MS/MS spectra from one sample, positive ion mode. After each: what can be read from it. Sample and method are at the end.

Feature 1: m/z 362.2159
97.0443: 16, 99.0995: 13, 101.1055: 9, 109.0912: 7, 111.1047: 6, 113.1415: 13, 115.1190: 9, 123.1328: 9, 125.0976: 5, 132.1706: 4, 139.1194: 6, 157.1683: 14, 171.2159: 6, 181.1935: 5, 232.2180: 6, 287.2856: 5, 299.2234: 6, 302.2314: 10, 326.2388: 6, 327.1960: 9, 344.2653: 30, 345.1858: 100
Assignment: The ion is C17H32NO7+. A better scan would help confirm this. Retention 830 s.

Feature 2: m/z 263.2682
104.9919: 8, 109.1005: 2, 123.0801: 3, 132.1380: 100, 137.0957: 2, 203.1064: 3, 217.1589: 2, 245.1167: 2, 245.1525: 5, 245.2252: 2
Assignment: Best ion formula, uncertain: C14H35N2O2+. Confidence 0.74. Retention 831 s.
Annotated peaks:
- 132.1380 = C7H18NO+ (C7H17NO lost)

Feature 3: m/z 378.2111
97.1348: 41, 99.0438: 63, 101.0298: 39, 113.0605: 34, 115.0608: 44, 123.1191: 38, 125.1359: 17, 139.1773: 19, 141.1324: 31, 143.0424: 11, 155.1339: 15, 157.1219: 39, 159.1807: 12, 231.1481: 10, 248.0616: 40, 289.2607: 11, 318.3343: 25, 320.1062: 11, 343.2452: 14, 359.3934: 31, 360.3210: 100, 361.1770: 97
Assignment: Low-mass fragments fit 157.1219 C9H17O2+, 99.0438 C5H7O2+. No formula scored well. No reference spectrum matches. Retention 837 s.

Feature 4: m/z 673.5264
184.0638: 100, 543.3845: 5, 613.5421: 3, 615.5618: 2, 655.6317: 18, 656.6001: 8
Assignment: Likely formula C37H73N2O6P ([M+H]+, ion C37H74N2O6P+). A better scan would help confirm this. Confidence 0.84. Retention 848 s.

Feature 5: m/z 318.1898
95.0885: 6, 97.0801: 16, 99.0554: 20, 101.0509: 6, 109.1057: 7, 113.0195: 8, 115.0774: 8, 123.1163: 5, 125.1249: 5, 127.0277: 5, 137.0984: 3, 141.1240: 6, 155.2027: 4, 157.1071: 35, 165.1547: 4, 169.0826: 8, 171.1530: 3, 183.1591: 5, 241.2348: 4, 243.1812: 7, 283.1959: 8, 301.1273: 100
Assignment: The ion is C15H28NO6+. A better scan would help confirm this. Some main peaks are unassigned, so the spectrum may be mixed. Retention 851 s.

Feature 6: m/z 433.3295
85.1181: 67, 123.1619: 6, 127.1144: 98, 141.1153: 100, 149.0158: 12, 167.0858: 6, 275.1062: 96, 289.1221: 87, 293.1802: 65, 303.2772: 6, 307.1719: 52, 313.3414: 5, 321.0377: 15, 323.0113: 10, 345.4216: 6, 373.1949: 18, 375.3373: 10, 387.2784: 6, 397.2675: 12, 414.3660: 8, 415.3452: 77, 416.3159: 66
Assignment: Best ion formula, uncertain: C27H45O4+. Some main peaks are unassigned, so the spectrum may be mixed. Retention 854 s.

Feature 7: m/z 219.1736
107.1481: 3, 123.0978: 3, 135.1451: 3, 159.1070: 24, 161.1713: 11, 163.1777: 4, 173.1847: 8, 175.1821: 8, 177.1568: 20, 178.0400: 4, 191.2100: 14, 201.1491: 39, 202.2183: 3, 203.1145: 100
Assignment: Best ion formula, uncertain: C15H23O+. A better scan would help confirm this. Some main peaks are unassigned, so the spectrum may be mixed. Retention 869 s.

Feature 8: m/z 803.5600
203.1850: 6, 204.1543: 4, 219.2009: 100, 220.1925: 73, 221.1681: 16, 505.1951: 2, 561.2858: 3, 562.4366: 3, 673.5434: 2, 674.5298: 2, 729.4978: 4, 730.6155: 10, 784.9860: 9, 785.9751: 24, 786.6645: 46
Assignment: Best ion formula, uncertain: C48H73N4O6+. What was isolated is the M+2 isotope of that ion. Retention 871 s.

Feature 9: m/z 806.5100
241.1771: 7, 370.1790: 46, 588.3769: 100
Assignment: Best ion formula, uncertain: C46H74NNaO7P+. This ion alone may not settle the call. Confidence 0.57. Retention 872 s.
Annotated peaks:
- 588.3769 = C32H56NNaO5P+
- 370.1790 = C25H24NO2+
- 241.1771 = C12H26NaO3+

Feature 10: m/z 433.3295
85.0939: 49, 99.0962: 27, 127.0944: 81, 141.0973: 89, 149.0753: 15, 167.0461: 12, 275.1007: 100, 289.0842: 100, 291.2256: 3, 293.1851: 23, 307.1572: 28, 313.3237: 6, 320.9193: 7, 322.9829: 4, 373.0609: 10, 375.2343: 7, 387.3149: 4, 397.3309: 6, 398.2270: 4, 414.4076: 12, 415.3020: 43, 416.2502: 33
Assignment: Best ion formula, uncertain: C27H45O4+. A better scan would help confirm this. Some main peaks are unassigned, so the spectrum may be mixed. Retention 875 s.

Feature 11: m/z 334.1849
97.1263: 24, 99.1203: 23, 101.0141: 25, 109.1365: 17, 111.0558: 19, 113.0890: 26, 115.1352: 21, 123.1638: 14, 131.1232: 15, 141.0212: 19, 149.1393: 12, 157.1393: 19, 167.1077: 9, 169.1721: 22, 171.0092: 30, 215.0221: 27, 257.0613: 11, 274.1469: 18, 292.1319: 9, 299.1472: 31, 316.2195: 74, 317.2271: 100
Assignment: Neutral losses: H2O + NH3 to 299.1472. Low-mass fragments fit 149.1393 C5H17N4O+. No formula scored well. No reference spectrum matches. Retention 882 s.

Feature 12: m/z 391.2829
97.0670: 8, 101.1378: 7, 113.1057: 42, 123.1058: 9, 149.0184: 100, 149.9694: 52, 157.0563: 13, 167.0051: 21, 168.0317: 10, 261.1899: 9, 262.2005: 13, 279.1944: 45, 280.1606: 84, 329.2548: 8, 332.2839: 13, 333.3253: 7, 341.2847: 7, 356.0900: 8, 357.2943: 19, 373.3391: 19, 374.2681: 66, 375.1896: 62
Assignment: Best ion formula, uncertain: C24H39O4+. Some main peaks are unassigned, so the spectrum may be mixed. Retention 885 s.

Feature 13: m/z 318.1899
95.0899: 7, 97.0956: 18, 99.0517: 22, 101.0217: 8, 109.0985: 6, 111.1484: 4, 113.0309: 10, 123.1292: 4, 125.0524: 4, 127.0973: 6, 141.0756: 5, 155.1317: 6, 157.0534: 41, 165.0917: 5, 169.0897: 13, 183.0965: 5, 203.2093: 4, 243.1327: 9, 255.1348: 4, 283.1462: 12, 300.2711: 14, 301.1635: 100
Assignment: The ion is C15H28NO6+. A better scan would help confirm this. Retention 893 s.

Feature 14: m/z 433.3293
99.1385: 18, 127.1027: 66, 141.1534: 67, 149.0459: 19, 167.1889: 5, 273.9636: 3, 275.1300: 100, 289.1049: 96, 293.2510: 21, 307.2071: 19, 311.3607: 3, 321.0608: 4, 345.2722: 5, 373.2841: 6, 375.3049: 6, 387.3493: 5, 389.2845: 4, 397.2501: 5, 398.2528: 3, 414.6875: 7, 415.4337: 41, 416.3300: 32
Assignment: Best ion formula, uncertain: C27H45O4+. A better scan would help confirm this. Some main peaks are unassigned, so the spectrum may be mixed. Retention 897 s.

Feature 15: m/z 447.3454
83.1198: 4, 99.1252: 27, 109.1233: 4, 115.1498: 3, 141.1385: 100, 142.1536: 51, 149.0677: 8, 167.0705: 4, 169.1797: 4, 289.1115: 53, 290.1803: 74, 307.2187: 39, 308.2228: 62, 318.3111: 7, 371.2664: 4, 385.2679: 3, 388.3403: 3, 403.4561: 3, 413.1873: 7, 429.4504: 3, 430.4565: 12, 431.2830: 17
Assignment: Best ion formula, uncertain: C28H47O4+. A better scan would help confirm this. Some main peaks are unassigned, so the spectrum may be mixed. Retention 914 s.

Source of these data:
Organism or sample type: Homo sapiens
Instrument: LTQ Velos ETD
Material: blood plasma
Method: LC-MS/MS lipidomics, positive mode
Study: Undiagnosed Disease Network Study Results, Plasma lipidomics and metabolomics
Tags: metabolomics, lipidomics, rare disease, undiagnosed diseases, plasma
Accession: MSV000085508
